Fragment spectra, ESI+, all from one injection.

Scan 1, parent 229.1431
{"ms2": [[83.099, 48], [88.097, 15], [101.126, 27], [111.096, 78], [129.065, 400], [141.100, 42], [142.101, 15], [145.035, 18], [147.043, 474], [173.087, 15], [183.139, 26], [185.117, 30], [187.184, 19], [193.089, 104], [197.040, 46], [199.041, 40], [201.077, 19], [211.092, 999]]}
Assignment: Best ion formula, uncertain: C12H21O4+. This scan alone may not settle the call. Much of the strong signal is not assigned to this ion. Retention 8.3 min.

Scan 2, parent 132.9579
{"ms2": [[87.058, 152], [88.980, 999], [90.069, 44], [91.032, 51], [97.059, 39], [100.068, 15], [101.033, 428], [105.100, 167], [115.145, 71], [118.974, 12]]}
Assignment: Reads as inorganic or metal-containing ion. This scan alone may not settle the call. Retention 8.4 min.

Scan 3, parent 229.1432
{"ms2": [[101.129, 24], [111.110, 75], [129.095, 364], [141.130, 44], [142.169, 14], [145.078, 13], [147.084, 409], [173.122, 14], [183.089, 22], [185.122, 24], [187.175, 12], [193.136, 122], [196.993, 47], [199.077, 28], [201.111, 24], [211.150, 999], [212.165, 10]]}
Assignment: Best ion formula, uncertain: C12H21O4+. This scan alone may not settle the call. Much of the strong signal is not assigned to this ion. Retention 8.3 min.

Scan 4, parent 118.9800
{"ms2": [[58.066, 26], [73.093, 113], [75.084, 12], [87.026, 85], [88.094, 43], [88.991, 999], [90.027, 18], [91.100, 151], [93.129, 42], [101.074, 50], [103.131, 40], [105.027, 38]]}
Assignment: Reads as inorganic or metal-containing ion. This scan alone may not settle the call. Retention 8.3 min.

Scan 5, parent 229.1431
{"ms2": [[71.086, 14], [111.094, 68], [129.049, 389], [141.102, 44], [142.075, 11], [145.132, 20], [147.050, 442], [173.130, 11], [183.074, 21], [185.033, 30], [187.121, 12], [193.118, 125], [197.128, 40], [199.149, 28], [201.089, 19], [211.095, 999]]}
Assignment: Best ion formula, uncertain: C12H21O4+. This scan alone may not settle the call. Much of the strong signal is not assigned to this ion. Retention 8.3 min.

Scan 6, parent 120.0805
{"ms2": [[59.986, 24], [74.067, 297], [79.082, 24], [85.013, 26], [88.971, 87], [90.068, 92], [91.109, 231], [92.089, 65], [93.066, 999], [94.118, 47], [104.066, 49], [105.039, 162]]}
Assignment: Best ion formula, uncertain: C8H10N+. This scan alone may not settle the call. Much of the strong signal is not assigned to this ion. Retention 8.3 min.

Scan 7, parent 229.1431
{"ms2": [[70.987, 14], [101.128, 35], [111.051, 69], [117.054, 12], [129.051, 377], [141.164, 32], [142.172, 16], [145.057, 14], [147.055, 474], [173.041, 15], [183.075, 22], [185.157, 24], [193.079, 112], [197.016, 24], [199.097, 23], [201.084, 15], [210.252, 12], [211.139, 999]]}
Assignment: Best ion formula, uncertain: C12H21O4+. This scan alone may not settle the call. Much of the strong signal is not assigned to this ion. Retention 8.3 min.

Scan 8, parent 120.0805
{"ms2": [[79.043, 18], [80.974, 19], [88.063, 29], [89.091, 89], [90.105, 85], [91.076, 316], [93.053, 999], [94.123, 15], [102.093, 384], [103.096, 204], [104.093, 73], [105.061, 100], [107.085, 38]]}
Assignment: Best ion formula, uncertain: C8H10N+. This scan alone may not settle the call. Much of the strong signal is not assigned to this ion. Retention 8.3 min.

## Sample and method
Mass spectrometer: LTQ Orbitrap Velos (Thermo Scientific)
Preparation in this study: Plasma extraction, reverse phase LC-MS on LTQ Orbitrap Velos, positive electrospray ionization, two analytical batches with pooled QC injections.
Sample: run type: pooled QC
Data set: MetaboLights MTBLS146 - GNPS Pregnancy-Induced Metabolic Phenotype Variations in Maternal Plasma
